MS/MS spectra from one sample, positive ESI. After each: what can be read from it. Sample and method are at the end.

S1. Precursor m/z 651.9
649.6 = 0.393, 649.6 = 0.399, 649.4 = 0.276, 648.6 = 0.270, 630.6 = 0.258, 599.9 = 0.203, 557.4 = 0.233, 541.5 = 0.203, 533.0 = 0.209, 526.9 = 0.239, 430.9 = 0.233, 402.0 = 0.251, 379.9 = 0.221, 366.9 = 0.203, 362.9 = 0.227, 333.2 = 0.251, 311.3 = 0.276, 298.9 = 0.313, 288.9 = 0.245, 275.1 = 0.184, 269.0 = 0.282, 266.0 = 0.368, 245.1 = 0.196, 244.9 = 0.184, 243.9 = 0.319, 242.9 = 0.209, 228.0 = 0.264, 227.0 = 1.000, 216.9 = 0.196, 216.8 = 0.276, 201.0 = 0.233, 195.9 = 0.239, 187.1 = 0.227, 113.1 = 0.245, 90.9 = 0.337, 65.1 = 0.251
Reads as inorganic or metal-containing ion. RT = 12.9 min

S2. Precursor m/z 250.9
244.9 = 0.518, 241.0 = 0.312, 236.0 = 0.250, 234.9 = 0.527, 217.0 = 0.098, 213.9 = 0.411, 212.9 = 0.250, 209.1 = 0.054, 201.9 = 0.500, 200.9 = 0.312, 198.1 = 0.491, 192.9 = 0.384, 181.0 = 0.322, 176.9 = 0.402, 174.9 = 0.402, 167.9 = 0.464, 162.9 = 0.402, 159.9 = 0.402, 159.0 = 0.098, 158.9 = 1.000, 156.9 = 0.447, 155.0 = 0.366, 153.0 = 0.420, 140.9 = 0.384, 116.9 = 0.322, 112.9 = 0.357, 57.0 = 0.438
Reads as inorganic or metal-containing ion. RT = 13.3 min

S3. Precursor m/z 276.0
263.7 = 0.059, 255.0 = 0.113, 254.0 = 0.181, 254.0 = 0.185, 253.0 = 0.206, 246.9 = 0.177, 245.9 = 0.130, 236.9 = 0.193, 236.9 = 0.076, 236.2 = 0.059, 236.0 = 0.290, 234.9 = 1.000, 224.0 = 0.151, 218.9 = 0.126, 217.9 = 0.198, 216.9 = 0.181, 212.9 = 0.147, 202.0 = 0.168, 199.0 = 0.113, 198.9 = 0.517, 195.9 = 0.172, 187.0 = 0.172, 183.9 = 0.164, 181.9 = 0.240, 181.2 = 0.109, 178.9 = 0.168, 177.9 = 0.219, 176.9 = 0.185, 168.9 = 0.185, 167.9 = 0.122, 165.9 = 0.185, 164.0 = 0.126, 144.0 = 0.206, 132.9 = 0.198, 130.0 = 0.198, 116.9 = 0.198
Reads as inorganic or metal-containing ion. RT = 13.5 min

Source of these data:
Study organism: Bryozoan and Tunicates
Acquired on: maXis
Preparation in this study: Invertebrate extracts analysed by UPLC-MS/MS on a maXis instrument.
Study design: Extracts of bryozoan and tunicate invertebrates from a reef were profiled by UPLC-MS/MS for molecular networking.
Sample: method: UPLC-MS/MS, maXis; material: invertebrate extract (bryozoan or tunicate)
Dataset: Moorea Reef Invertebrate Interactions UPLC MS/MS
Keywords: SILAC, Yeast
